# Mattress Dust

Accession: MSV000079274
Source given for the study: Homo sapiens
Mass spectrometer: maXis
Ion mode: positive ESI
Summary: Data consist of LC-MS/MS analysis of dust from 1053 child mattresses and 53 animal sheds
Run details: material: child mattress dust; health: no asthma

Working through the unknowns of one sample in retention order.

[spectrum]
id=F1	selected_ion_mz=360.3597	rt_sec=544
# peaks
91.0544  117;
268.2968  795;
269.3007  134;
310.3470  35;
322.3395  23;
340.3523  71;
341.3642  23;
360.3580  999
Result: Tentatively Cetalkonium, CCCCCCCCCCCCCCCC[N+](C)(C)Cc1ccccc1 or a related isomer (C25H46N, [M]+). Likely class: Benzene and substituted derivatives. This scan alone may not settle the call. Estimated probability 0.58.
Fragment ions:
m/z 91.0544 C7H7+
m/z 268.2968 C18H38N+
m/z 310.3470 C21H44N+
m/z 360.3580 precursor
Ranked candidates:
Cetalkonium, CCCCCCCCCCCCCCCC[N+](C)(C)Cc1ccccc1 as [M]+ (0.58)
benzyl-diethyl-tetradecylazanium, CCCCCCCCCCCCCC[N+](CC)(CC)Cc1ccccc1 as [M]+ (0.04)
N-benzyloctadecan-1-amine, CCCCCCCCCCCCCCCCCCNCc1ccccc1 as [M+H]+ (0.03)
something else (0.35)

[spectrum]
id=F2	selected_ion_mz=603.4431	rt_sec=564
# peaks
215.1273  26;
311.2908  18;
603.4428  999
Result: C31H64NaO9+; most likely C31H64O9 as [M+Na]+. No structure assigned. This scan alone may not settle the call. Estimated probability 0.73.
Fragment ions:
m/z 311.2908 C20H39O2+
m/z 603.4428 precursor
Ranked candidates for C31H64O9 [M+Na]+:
CCCCCCCCCCCCCCCOCCOCCOCCOCCOCCOCCOCCOCCO (0.20)
CCCCCCCCCCCCCOCCOCCOCCOCCOCCOCCOCCOCCOCC (0.12)
CCCCCCCCCCCCOCC(C)OCC(C)OCC(C)OCCOCCOCCOCCOCCO (0.03)
something else (0.65)

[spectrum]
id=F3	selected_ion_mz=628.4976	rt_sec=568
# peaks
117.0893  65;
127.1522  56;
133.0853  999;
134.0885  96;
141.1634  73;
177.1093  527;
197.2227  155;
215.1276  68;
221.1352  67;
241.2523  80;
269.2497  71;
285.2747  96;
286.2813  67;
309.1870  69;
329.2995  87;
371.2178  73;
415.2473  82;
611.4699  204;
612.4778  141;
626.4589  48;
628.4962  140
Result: C32H70NO10+; most likely C32H66O10 as [M+NH4]+. No structure assigned. Likely class: Organooxygen compounds. This scan alone may not settle the call. Estimated probability 0.90.
Fragment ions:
m/z 117.0893 C6H13O2+
m/z 133.0853 C6H13O3+
m/z 141.1634 C10H21+
m/z 215.1276 C11H19O4+
m/z 241.2523 C16H33O+
m/z 269.2497 C17H33O2+
m/z 611.4699 C32H67O10+
m/z 628.4962 precursor
Ranked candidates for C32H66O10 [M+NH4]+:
CCCCCCCCCCCCCCOCCOCCOCCOCCOCCOCCOCCOCCOCCO (0.38)
something else (0.62)

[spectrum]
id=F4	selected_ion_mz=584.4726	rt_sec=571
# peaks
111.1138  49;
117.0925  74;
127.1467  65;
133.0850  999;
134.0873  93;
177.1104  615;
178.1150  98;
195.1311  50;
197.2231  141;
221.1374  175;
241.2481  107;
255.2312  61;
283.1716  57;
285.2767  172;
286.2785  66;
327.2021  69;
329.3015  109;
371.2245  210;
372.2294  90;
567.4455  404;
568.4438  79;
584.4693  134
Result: Tentatively CCCCCCCCCCCCCCOCCOCCOCCOCCOCCOCCOCCOCCO or a related isomer (C30H62O9, [M+NH4]+). Likely class: Organooxygen compounds. Estimated probability 0.52.
Fragment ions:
m/z 117.0925 C6H13O2+
m/z 127.1467 C9H19+
m/z 133.0850 C6H13O3+
m/z 177.1104 C8H17O4+
m/z 221.1374 C10H21O5+
m/z 255.2312 C16H31O2+
m/z 285.2767 C18H37O2+
m/z 327.2021 C14H31O8+
m/z 371.2245 C16H35O9+
m/z 567.4455 C30H63O9+
m/z 568.4438 C29H62NO9+
m/z 584.4693 precursor
Ranked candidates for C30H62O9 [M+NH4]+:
CCCCCCCCCCCCCCOCCOCCOCCOCCOCCOCCOCCOCCO (0.52)
something else (0.48)

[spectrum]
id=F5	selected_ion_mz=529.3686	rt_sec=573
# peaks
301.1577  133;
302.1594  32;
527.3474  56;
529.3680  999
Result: Best ion formula, uncertain: C29H53O8+. This scan alone may not settle the call.

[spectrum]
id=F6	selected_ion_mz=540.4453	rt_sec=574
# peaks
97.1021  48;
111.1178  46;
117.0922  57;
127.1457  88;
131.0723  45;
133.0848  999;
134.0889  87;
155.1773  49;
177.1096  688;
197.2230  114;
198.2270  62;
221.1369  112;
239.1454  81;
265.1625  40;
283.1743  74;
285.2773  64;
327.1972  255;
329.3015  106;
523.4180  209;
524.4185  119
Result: Tentatively CCCCCCCCCCCCCCOCCOCCOCCOCCOCCOCCOCCO or a related isomer (C28H58O8, [M+NH4]+). Likely class: Organooxygen compounds. Estimated probability 0.53.
Fragment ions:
m/z 97.1021 C7H13+
m/z 111.1178 C8H15+
m/z 117.0922 C6H13O2+
m/z 265.1625 C12H25O6+
m/z 283.1743 C12H27O7+
m/z 285.2773 C18H37O2+
m/z 327.1972 C14H31O8+
m/z 523.4180 C28H59O8+
m/z 524.4185 C27H58NO8+
Ranked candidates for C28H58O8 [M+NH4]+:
CCCCCCCCCCCCCCOCCOCCOCCOCCOCCOCCOCCO (0.53)
something else (0.47)

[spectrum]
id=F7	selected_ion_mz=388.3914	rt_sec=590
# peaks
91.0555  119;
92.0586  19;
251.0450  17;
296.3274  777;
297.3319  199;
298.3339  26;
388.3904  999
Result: Best ion formula, uncertain: C27H50N+. This scan alone may not settle the call.

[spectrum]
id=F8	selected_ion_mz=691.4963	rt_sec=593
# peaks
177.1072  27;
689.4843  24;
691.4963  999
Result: Best ion formula, uncertain: C35H72NaO11+. This scan alone may not settle the call.

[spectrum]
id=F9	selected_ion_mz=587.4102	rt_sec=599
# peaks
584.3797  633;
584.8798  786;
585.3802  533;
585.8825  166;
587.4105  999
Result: Ion formula C30H60NaO9+; adduct and structure open. This ion alone may not settle the call. Some main peaks are unassigned, so the spectrum may be mixed.

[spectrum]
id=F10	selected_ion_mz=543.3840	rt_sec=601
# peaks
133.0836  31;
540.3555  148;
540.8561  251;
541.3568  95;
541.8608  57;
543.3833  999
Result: Best ion formula, uncertain: C28H56NaO8+. This ion alone may not settle the call.

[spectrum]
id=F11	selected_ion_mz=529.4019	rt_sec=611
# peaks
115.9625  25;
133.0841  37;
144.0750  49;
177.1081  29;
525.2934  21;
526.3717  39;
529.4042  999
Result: Best ion formula, uncertain: C28H58NaO7+. This ion alone may not settle the call.

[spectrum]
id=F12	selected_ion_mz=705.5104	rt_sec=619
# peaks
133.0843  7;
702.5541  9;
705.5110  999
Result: Ion formula C36H74NaO11+; adduct and structure open. This ion alone may not settle the call.

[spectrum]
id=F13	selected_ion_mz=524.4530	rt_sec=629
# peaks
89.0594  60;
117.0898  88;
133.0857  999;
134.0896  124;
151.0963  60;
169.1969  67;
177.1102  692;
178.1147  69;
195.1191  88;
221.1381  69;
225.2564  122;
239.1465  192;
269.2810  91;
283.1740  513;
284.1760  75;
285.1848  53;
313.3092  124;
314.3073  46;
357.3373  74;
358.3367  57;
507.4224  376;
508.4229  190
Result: Tentatively CCCCCCCCCCCCCCCCOCCOCCOCCOCCOCCOCCO or a related isomer (C28H58O7, [M+NH4]+). Likely class: Organooxygen compounds. Estimated probability 0.52.
Fragment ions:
m/z 117.0898 C6H13O2+
m/z 151.0963 C6H15O4+
m/z 169.1969 C12H25+
m/z 225.2564 C16H33+
m/z 239.1465 C10H23O6+
m/z 269.2810 C18H37O+
m/z 283.1740 C12H27O7+
m/z 507.4224 C28H59O7+
m/z 508.4229 C27H58NO7+
Ranked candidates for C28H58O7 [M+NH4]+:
CCCCCCCCCCCCCCCCOCCOCCOCCOCCOCCOCCO (0.41)
something else (0.59)

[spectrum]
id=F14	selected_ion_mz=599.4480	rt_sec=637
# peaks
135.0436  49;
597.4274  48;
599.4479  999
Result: C32H64NaO8+; most likely C32H64O8 as [M+Na]+. No structure assigned. This ion alone may not settle the call. Estimated probability 0.87.
Fragment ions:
m/z 135.0436 C8H7O2+
m/z 599.4479 precursor

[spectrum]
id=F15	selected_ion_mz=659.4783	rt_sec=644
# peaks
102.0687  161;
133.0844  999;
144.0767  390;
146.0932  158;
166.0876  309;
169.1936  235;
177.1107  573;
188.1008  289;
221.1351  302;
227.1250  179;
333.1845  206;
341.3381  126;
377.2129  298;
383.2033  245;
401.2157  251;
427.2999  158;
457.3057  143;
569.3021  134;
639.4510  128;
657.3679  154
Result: Best ion formula, uncertain: C34H68NaO10+. This scan alone may not settle the call. Estimated probability 0.60.
Fragment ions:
m/z 169.1936 C12H25+
m/z 341.3381 C22H45O2+
m/z 401.2157 C18H34NaO8+
m/z 427.2999 C22H44NaO6+
m/z 457.3057 C21H45O10+
Ranked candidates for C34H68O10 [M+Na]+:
CCCCCCCCCCCCCCCCCC(=O)OCCOCCOCCOCCOCCOCCOCCOCCO (0.36)
something else (0.64)

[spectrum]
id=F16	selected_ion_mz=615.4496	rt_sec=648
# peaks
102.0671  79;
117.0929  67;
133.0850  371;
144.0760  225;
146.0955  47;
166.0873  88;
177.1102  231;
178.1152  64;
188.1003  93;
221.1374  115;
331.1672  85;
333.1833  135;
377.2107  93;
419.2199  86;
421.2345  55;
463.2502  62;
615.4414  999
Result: C32H64NaO9+; most likely C32H64O9 as [M+Na]+. No structure assigned. This ion alone may not settle the call. Estimated probability 0.71.
Fragment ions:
m/z 377.2107 C16H34NaO8+
m/z 419.2199 C18H36NaO9+
m/z 615.4414 precursor

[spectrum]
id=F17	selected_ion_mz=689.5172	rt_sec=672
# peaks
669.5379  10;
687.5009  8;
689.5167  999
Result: Best ion formula, uncertain: C38H74O8P+. This scan alone may not settle the call.

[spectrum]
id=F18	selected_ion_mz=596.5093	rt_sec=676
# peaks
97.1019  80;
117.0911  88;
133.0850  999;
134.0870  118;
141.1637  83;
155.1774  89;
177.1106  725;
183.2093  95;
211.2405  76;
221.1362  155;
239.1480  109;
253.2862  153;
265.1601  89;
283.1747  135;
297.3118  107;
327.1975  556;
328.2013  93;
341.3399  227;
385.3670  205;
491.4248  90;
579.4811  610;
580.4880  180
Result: Tentatively CCCCCCCCCCCCCCCCCCOCCOCCOCCOCCOCCOCCOCCO or a related isomer (C32H66O8, [M+NH4]+). Likely class: Organooxygen compounds. Estimated probability 0.52.
Fragment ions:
m/z 97.1019 C7H13+
m/z 117.0911 C6H13O2+
m/z 141.1637 C10H21+
m/z 183.2093 C13H27+
m/z 211.2405 C15H31+
m/z 239.1480 C10H23O6+
m/z 253.2862 C18H37+
m/z 283.1747 C12H27O7+
m/z 297.3118 C20H41O+
m/z 491.4248 C28H59O6+
m/z 579.4811 C32H67O8+
Ranked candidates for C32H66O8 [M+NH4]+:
CCCCCCCCCCCCCCCCCCOCCOCCOCCOCCOCCOCCOCCO (0.52)
something else (0.48)

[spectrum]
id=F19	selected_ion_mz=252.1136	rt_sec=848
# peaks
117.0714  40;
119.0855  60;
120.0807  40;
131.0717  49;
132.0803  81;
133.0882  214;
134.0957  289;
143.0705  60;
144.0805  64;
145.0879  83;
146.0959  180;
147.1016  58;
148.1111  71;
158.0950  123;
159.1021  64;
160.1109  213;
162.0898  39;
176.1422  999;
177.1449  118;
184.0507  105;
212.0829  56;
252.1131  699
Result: Mass differences fit C5H8 to 184.0507. Candidate ion formulas, none certain: C14H19ClNO+, score 0.21. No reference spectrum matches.

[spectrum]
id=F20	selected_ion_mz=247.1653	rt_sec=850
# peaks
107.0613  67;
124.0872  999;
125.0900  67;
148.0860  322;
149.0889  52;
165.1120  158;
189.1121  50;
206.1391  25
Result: Best ion formula, uncertain: C12H19N6+. Estimated probability 0.74.
Fragment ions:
m/z 107.0613 C6H7N2+
m/z 124.0872 C6H10N3+
m/z 148.0860 C8H10N3+
m/z 165.1120 C8H13N4+
m/z 189.1121 C10H13N4+
